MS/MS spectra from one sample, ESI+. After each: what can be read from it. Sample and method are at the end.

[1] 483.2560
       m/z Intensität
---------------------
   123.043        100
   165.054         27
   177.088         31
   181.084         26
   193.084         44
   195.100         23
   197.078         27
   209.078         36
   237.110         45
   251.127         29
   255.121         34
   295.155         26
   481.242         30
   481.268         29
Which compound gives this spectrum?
Formula: undetermined. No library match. Retention time: 607 s.

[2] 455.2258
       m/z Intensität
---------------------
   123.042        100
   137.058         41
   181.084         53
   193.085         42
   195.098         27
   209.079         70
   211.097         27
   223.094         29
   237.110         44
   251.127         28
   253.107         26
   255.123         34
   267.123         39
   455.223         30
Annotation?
C21H36NaO9+; most likely C21H36O9 as [M+Na]+. No structure assigned. This scan alone may not settle the call. Confidence 0.75. Retention time: 617 s.

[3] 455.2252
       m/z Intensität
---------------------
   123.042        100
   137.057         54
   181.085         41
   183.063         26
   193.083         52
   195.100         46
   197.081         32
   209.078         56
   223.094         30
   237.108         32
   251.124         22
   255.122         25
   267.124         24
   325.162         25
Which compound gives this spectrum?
Peaks explained: 195.100 C9H16NaO3+, 181.085 C8H14NaO3+, 137.057 C6H10NaO2+, 123.042 C5H8NaO2+. C21H36NaO9+; most likely C21H36O9 as [M+Na]+. No structure assigned. Confidence 0.88. Retention time: 648 s.

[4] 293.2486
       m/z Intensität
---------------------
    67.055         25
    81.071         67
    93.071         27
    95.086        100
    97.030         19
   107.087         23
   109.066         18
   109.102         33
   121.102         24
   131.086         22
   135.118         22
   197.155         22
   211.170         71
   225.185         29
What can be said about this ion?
Main product ions: 211.170 C13H23O2+, 95.086 C7H11+. A weak lead: FA 18:3 methyl ester, C19H32O2, [M+H]+. Confidence 0.79. Retention time: 448 s.

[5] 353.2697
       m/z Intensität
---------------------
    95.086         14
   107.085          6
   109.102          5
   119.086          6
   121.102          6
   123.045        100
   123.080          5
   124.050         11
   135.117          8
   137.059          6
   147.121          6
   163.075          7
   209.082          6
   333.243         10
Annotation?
Fragment formulas: 163.075 C10H11O2+, 135.117 C10H15+, 123.045 C7H7O2+, 121.102 C9H13+, 119.086 C9H11+, 95.086 C7H11+. Ion formula probably C21H37O4+. Confidence 0.53. Retention time: 394 s.

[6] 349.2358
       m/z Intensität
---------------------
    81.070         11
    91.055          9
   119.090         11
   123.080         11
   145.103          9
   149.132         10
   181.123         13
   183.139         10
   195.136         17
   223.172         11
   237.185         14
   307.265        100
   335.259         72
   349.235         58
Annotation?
Ion formula probably C19H34NaO4+. Another ion of the same compound would help confirm this. Some main peaks are unassigned, so the spectrum may be mixed. Retention time: 408 s.

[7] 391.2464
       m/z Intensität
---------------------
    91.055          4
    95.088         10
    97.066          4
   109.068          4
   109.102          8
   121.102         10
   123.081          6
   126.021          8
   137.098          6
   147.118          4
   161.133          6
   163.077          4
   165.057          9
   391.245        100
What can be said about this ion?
C21H36NaO5+; most likely C21H36O5 as [M+Na]+. No structure assigned. This scan alone may not settle the call. Confidence 0.76. Retention time: 382 s.
Chance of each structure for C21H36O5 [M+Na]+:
- Beta-Cortol, CC12CCC(O)CC1CCC1C2C(O)CC2(C)C1CCC2(O)C(O)CO 12%
- COC(=O)C=C(C)CCC1(O)C(C)CCC2C(C)(C)C(O)C(O)CC21C 4%
- other 84%

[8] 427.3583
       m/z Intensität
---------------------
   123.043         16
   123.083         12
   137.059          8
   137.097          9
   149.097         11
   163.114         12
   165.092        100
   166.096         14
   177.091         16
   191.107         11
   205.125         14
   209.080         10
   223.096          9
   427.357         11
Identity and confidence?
Peaks explained: 205.125 C13H17O2+, 191.107 C12H15O2+, 177.091 C11H13O2+, 165.092 C10H13O2+, 149.097 C10H13O+, 137.097 C9H13O+. C29H47O2+; most likely C29H46O2 as [M+H]+. No structure assigned. Confidence 0.73. Retention time: 494 s.
Chance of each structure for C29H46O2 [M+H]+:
- CC(C)=CCCC(C)=CCCC(C)CCCC1(C)CCc2c(C)c(O)c(C)c(C)c2O1 16%
- C=CC(C(C)CCC=C(C)CCCC(C)C)C1(C)CCc2c(C)c(O)c(C)c(C)c2O1 3%
- CC(C)=CCCC(C)CCCC(C)=CCCC1(C)CCc2c(C)c(O)c(C)c(C)c2O1 (in silico) 3%
- other 78%

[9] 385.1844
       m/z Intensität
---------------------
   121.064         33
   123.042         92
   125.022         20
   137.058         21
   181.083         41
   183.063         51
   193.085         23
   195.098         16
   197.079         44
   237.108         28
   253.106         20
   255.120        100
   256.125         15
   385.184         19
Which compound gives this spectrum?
Fragments: 255.120 C11H20NaO5+, 123.042 C5H8NaO2+. Ion formula probably C17H30NaO8+. Confidence 0.60. Retention time: 635 s.

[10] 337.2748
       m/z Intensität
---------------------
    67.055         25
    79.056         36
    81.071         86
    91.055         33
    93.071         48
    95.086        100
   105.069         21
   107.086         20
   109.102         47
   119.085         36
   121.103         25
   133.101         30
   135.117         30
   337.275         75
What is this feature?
Peaks explained: 95.086 C7H11+, 93.071 C7H9+, 81.071 C6H9+. A weak lead: MG 18:2, C21H38O4, [M+H-H2O]+. Confidence 0.57. Retention time: 451 s.

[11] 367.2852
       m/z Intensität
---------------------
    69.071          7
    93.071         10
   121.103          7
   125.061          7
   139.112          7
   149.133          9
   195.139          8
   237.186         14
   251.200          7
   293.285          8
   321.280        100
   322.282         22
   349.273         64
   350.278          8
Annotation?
Losses from the precursor: CH2O2 to 321.280. Low-mass fragments fit 149.133 C11H17+, 125.061 C7H9O2+. Formula: undetermined. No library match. Retention time: 422 s.

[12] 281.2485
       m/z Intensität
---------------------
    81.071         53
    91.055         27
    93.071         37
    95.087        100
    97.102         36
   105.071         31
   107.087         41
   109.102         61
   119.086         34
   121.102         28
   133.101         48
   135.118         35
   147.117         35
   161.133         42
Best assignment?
Peaks explained: 109.102 C8H13+, 81.071 C6H9+. Ion formula C18H33O2+; adduct and structure open. Likely class: Fatty Acyls. Confidence 1.00. Retention time: 402 s.

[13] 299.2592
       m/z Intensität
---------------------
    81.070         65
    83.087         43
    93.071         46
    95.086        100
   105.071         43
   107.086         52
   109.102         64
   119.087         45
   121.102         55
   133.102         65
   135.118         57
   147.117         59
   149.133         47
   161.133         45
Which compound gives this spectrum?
Assigned ions: 133.102 C10H13+, 109.102 C8H13+, 95.086 C7H11+, 81.070 C6H9+. A weak lead: FA 18:1;O, C18H34O3, [M+H]+. Confidence 0.51. Retention time: 402 s.

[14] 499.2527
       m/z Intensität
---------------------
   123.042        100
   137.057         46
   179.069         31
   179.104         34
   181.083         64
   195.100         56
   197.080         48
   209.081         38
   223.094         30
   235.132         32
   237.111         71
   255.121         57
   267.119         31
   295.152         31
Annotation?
Ion formula probably C23H40NaO10+. This scan alone may not settle the call. Confidence 0.73. Retention time: 640 s.

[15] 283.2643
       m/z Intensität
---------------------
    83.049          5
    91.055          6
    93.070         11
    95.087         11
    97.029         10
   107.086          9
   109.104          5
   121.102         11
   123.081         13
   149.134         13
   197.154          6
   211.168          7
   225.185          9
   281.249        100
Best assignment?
Fragments: 197.154 C12H21O2+, 149.134 C11H17+, 123.081 C8H11O+, 121.102 C9H13+, 107.086 C8H11+, 93.070 C7H9+. Ion formula C18H35O2+; adduct and structure open. Retention time: 434 s.

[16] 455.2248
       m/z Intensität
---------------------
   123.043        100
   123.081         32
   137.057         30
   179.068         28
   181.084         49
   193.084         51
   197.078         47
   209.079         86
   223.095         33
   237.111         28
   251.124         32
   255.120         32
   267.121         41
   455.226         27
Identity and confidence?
C21H36NaO9+; most likely C21H36O9 as [M+Na]+. No structure assigned. This scan alone may not settle the call. Confidence 0.74. Retention time: 636 s.

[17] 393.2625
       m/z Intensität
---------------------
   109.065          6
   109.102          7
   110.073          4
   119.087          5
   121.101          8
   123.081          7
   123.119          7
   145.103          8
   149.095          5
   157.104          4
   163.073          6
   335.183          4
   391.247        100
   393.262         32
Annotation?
Ion formula probably C21H38NaO5+. This scan alone may not settle the call. Retention time: 377 s.

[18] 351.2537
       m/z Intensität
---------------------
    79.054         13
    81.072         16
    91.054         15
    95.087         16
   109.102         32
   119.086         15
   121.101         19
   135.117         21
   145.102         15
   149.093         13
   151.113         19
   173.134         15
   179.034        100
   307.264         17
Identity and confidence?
Losses from the precursor: CO2 to 307.264. Ion formula C21H35O4+; adduct and structure open. This scan alone may not settle the call. Retention time: 380 s.

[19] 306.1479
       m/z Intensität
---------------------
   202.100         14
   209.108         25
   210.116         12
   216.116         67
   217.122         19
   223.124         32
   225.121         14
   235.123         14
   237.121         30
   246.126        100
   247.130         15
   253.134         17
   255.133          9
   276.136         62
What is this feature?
Tentative formulas, best first: C13H25NO5P+ (score 0.25, explains 45%). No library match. Retention time: 371 s.

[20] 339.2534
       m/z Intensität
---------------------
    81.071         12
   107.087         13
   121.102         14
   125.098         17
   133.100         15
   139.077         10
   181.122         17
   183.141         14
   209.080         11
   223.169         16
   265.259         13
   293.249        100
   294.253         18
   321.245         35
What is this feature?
Losses from the precursor: H2O to 321.245, CH2O2 to 293.249. Ion formula C20H35O4+; adduct and structure open. Retention time: 398 s.

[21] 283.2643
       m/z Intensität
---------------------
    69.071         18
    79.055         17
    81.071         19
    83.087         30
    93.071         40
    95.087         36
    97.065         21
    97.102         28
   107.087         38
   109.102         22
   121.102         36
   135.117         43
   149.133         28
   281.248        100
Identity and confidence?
Main product ions: 135.117 C10H15+, 121.102 C9H13+, 107.087 C8H11+, 95.087 C7H11+, 93.071 C7H9+, 83.087 C6H11+. Ion formula probably C18H35O2+. Confidence 0.64. Retention time: 430 s.

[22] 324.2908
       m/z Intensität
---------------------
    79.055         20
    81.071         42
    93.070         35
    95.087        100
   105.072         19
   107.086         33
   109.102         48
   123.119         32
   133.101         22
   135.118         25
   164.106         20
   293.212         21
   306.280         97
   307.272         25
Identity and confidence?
Losses from the precursor: H2O to 306.280. Peaks explained: 306.280 C20H36NO+, 95.087 C7H11+. C20H38NO2+; most likely C20H37NO2 as [M+H]+. No structure assigned. Confidence 0.97. Retention time: 432 s.

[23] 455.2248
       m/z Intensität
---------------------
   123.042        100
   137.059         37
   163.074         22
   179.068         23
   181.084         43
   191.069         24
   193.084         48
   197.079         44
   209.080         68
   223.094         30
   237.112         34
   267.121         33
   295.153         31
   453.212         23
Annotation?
Ion formula probably C21H36NaO9+. This scan alone may not settle the call. Confidence 0.75. Retention time: 615 s.

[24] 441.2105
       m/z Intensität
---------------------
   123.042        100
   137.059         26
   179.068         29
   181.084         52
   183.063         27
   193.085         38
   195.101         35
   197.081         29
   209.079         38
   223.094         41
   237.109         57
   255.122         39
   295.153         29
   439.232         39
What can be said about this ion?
Losses from the precursor: C6H10O4 to 295.153. C20H34NaO9+; most likely C20H34O9 as [M+Na]+. No structure assigned. This scan alone may not settle the call. Confidence 0.81. Retention time: 620 s.

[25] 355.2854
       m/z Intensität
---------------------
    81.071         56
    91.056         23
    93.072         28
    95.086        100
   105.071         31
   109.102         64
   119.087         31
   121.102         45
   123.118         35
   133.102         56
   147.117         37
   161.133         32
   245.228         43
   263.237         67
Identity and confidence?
Fragment formulas: 245.228 C18H29+, 133.102 C10H13+, 121.102 C9H13+, 109.102 C8H13+, 95.086 C7H11+, 81.071 C6H9+. C21H39O4+; most likely C21H38O4 as [M+H]+. No structure assigned. Confidence 0.95. Retention time: 451 s.

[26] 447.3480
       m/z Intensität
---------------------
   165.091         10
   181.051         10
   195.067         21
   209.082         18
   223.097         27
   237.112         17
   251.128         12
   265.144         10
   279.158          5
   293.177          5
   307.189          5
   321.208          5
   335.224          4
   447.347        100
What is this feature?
Assigned ions: 223.097 C12H15O4+, 209.082 C11H13O4+, 195.067 C10H11O4+. Ion formula probably C28H47O4+. Confidence 0.75. Retention time: 492 s.

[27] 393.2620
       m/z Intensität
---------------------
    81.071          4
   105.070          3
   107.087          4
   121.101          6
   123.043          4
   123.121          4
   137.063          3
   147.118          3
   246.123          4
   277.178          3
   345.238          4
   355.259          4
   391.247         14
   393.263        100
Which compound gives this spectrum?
Ion formula probably C21H38NaO5+. This scan alone may not settle the call. Retention time: 372 s.

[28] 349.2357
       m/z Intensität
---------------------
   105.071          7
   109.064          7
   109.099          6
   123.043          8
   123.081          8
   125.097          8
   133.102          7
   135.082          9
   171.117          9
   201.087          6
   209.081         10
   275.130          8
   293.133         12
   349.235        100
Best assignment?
Ion formula C19H34NaO4+; adduct and structure open. Another ion of the same compound would help confirm this. Retention time: 389 s.

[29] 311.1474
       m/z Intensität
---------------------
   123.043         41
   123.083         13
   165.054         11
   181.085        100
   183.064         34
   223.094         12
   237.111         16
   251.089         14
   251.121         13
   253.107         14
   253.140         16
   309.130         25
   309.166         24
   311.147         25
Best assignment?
Ion formula probably C14H24NaO6+. This spectrum alone may not be enough to confirm it. Confidence 0.69. Retention time: 651 s.

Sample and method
Organism or sample type: Mus musculus
Instrument: maXis
Preparation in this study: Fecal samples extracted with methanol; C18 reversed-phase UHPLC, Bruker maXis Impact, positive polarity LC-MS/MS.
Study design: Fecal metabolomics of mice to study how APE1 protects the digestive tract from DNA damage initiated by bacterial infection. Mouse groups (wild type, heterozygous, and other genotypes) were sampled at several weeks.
Material: feces
Method: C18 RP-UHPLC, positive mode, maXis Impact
Extract: methanol
Title: SEED Mouse Fecal
Repository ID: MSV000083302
